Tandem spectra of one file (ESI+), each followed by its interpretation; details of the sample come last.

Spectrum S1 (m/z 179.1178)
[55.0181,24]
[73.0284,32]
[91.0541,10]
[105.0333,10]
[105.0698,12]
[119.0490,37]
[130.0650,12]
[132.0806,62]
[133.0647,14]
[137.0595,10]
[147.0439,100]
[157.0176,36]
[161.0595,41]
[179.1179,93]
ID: Ion formula C10H15N2O+; adduct and structure open. It comes off at 0.4 min.

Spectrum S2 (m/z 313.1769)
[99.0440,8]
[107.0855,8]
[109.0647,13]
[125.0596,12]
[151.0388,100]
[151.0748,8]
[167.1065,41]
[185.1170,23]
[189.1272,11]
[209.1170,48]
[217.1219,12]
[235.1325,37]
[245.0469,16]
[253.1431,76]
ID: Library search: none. No formula scored well. Low-mass fragments fit 125.0596 C7H9O2+, 109.0647 C7H9O+, 107.0855 C8H11+, 99.0440 C5H7O2+. It comes off at 3.2 min.

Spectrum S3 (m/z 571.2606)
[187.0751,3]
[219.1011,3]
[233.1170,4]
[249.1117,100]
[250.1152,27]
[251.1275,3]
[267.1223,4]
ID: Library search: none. Tentative formulas, best first: C25H39N4O11+ (score 0.35, explains 97%). It comes off at 3.2 min.

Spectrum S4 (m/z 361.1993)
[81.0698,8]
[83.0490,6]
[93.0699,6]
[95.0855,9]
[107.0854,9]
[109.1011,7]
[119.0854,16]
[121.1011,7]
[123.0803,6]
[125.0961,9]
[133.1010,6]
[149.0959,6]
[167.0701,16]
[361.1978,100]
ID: Ion formula probably C19H30NaO5+. Another ion of the same compound would help confirm this. (p = 0.79). It comes off at 5.1 min.
Annotated peaks: 361.1978 C19H30NaO5+ (precursor) | 167.0701 C9H11O3+ loss of C10H19NaO2 | 149.0959 C10H13O+ | 133.1010 C10H13+ | 125.0961 C8H13O+ | 123.0803 C8H11O+ | 121.1011 C9H13+ | 119.0854 C9H11+ | 109.1011 C8H13+ | 107.0854 C8H11+ | 95.0855 C7H11+ | 93.0699 C7H9+ | 83.0490 C5H7O+ | 81.0698 C6H9+

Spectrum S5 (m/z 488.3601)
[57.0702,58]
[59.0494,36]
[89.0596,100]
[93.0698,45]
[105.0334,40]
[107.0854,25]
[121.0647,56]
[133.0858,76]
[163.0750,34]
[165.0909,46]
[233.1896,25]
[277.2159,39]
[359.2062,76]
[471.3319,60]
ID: Likely CC(C)(C)CC(C)(C)c1ccc(OCCOCCOCCOCCOCCOCCO)cc1 (C26H46O7, [M+NH4]+). (p = 0.70). It comes off at 6.7 min.
Candidates for C26H46O7 [M+NH4]+, with the chance of each: CC(C)(C)CC(C)(C)c1ccc(OCCOCCOCCOCCOCCOCCO)cc1 (0.70) | not listed (0.30)
Annotated peaks: 471.3319 C26H47O7+ loss of NH3 | 359.2062 C18H31O7+ loss of C8H19N | 233.1896 C16H25O+ | 165.0909 C10H13O2+ | 163.0750 C10H11O2+ | 121.0647 C8H9O+ | 107.0854 C8H11+ | 105.0334 C7H5O+ | 93.0698 C7H9+ | 59.0494 C3H7O+ | 57.0702 C4H9+

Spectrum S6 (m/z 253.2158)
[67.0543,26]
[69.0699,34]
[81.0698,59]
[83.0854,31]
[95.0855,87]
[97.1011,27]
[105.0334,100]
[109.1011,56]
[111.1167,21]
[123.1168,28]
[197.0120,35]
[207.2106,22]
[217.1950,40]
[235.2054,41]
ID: Ion formula C16H29O2+; adduct and structure open. (p = 1.00). It comes off at 6.9 min.
Annotated peaks: 235.2054 C16H27O+ loss of H2O | 217.1950 C16H25+ loss of 2 H2O | 207.2106 C15H27+ loss of CH2O2 | 123.1168 C9H15+ loss of C7H14O2 | 111.1167 C8H15+ loss of C8H14O2 | 109.1011 C8H13+ loss of C8H16O2 | 97.1011 C7H13+ loss of C9H16O2 | 95.0855 C7H11+ loss of C9H18O2 | 83.0854 C6H11+ loss of C10H18O2 | 81.0698 C6H9+ loss of C10H20O2 | 69.0699 C5H9+ loss of C11H20O2 | 67.0543 C5H7+ loss of C11H22O2

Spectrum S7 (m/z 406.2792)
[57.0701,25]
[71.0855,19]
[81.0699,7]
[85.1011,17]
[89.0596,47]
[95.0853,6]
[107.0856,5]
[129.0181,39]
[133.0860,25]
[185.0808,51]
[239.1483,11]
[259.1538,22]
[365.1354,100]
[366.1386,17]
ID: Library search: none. No formula scored well. Low-mass fragments fit 133.0860 C6H13O3+, 129.0181 C5H5O4+, 107.0856 C8H11+, 95.0853 C7H11+, 89.0596 C4H9O2+, 85.1011 C6H13+, 81.0699 C6H9+, 71.0855 C5H11+, 57.0701 C4H9+. Possible markers: 133.0860 (polyethylene glycol unit), 89.0596 (polyethylene glycol unit). It comes off at 7.0 min.

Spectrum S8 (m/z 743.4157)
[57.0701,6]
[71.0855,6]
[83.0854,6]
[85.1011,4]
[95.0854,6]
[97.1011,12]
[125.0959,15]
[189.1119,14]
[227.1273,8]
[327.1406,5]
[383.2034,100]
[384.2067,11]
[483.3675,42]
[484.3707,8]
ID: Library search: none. No formula scored well. Low-mass fragments fit 125.0959 C8H13O+, 97.1011 C7H13+, 95.0854 C7H11+, 83.0854 C6H11+, 71.0855 C5H11+, 57.0701 C4H9+. It comes off at 7.0 min.

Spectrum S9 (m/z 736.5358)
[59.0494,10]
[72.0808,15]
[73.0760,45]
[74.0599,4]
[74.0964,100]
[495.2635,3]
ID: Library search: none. No formula scored well. Low-mass fragments fit 74.0964 C4H12N+, 73.0760 C3H9N2+, 72.0808 C4H10N+, 59.0494 C3H7O+. It comes off at 11.2 min.

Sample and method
Source given for the study: built environment
Acquired on: Q Exactive
Extract: 50% ethanol
Surface location: elevator_DoorClose
Method: C18 positive ESI Q Exactive Plus
Setting: office building
Material: metal surface swab
Data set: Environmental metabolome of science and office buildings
Keywords: built environment
